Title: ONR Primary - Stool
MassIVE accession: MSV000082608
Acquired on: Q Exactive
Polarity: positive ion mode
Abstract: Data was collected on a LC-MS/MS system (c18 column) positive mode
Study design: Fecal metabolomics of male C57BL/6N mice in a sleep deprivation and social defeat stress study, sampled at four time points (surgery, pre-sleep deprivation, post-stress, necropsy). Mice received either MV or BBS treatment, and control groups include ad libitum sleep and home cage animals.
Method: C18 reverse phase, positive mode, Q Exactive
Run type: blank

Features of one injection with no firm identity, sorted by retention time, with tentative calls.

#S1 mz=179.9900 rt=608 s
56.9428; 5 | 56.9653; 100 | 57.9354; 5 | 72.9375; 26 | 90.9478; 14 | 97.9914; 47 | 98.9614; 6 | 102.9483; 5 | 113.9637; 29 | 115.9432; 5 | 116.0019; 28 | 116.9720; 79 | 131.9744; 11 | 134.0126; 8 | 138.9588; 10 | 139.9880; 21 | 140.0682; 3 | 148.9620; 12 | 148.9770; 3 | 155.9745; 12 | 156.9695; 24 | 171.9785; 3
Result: Likely inorganic or metal-containing ion.

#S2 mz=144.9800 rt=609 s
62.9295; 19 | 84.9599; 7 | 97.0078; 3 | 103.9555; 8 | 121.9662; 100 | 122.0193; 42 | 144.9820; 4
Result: Likely inorganic or metal-containing ion.

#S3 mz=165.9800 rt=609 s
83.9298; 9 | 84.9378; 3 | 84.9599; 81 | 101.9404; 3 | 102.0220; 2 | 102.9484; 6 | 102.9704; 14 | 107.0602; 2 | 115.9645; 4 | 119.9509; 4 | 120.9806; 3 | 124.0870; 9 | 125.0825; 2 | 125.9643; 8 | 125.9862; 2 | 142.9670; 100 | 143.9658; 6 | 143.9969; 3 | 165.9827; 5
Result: Likely inorganic or metal-containing ion.

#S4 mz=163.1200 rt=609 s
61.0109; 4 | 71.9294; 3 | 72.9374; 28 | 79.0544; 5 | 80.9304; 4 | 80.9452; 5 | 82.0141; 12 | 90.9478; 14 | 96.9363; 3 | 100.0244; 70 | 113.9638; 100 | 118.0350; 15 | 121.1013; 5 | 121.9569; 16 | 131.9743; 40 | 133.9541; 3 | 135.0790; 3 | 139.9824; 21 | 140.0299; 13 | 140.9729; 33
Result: Likely inorganic or metal-containing ion. This scan alone may not settle the call.

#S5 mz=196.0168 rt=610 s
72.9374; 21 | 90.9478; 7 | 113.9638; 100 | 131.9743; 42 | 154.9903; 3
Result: Likely inorganic or metal-containing ion.

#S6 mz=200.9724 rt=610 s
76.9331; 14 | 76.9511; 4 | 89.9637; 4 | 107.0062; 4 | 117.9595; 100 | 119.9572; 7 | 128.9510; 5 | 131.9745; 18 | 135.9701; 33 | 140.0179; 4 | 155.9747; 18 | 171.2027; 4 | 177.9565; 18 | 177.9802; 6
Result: Likely inorganic or metal-containing ion.

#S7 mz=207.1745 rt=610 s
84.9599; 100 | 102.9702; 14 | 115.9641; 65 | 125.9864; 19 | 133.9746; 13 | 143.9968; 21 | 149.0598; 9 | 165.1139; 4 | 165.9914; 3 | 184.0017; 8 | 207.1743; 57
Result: Ion formula probably C14H23O+. This spectrum alone may not be enough to confirm it. Some main peaks are unassigned, so the spectrum may be mixed.

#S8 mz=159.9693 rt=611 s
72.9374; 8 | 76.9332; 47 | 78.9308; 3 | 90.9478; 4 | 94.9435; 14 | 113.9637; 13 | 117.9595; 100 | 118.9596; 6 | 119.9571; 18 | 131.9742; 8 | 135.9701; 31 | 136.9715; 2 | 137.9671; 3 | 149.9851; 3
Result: Likely inorganic or metal-containing ion.
